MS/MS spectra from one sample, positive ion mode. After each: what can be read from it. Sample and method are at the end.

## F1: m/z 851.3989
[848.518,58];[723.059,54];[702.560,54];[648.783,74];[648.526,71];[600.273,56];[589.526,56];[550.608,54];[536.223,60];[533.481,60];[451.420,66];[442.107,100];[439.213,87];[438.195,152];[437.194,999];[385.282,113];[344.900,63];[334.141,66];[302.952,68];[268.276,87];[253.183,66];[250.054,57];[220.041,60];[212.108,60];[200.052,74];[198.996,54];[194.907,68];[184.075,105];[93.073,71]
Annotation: Tentative composition C48H60NaO12+. This scan alone may not settle the call. Confidence 0.71. Elutes at 6.0 min.

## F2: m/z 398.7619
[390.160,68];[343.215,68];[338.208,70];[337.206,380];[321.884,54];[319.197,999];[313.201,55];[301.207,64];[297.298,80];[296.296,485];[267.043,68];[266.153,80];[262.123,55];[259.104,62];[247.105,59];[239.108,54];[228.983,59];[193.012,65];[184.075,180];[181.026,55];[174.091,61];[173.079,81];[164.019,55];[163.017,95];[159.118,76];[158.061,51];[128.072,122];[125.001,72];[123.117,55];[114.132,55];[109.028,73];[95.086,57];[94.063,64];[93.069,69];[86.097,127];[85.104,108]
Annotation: Formula: undetermined. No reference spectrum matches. Elutes at 6.6 min.

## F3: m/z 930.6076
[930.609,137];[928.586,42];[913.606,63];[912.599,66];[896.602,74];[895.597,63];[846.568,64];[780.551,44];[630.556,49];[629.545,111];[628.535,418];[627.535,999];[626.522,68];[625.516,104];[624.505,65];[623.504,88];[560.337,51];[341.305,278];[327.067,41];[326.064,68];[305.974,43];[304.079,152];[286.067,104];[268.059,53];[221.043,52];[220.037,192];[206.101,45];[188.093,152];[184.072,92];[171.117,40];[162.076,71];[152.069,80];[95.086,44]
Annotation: Ion C49H89NO13P+, likely [M+H]+ of C49H88NO13P; structure open. Likely class: Glycerophospholipids. Confidence 0.85. Elutes at 8.8 min.
Fragment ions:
- 930.609: C49H89NO13P+ precursor
- 912.599: C49H87NO12P+ (loss of H2O)
- 780.551: C44H79NO8P+
- 630.556: C37H77NO4P+
- 629.545: C41H73O4+
- 627.535: C41H71O4+
- 626.522: C37H73NO4P+
- 624.505: C33H70NO9+
- 560.337: C28H51NO8P+
- 341.305: C21H41O3+
- 327.067: C7H20O12P+
- 286.067: C8H17NO8P+
- 220.037: C7H11NO5P+
- 206.101: C8H16NO5+
- 188.093: C8H14NO4+
- 184.072: C5H15NO4P+
- 171.117: C13H15+
- 162.076: C6H12NO4+
- 95.086: C7H11+
Candidates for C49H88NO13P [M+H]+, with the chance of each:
- CCCCCC=CCC=CCC=CCC=CCCCC(=O)OC(COC(=O)CCCCCCCCCCCCCCCCC)COP(=O)(O)OCCNCC1(O)OCC(O)C(O)C1O (30%)
- not listed (70%)

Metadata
Instrument: impact
Sample metadata: run type: medium control; setting: static 24-well plate, 37 C; medium: Winstanley artificial sputum medium; time: 72 h
Data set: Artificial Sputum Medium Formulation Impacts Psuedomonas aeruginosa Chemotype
Tags: artificial sputum medium, ASM, Biofilm
